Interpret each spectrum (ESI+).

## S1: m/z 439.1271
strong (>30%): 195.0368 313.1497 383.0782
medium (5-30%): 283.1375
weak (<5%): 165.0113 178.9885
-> Tentative formulas, best first: C18H23N4O7S+, score 0.48. RT 4.3 min.

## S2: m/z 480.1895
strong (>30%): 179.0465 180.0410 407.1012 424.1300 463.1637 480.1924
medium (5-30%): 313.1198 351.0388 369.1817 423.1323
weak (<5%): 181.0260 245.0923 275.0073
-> Losses from the precursor: NH3 to 463.1637. RT 4.3 min.

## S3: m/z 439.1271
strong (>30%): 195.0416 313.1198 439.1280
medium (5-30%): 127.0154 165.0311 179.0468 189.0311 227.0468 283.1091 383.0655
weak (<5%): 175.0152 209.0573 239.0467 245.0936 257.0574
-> Tentative formulas, best first: C23H25ClNaO5+, score 0.14. RT 4.3 min.

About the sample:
MS platform: LTQ Velos ETD
Sample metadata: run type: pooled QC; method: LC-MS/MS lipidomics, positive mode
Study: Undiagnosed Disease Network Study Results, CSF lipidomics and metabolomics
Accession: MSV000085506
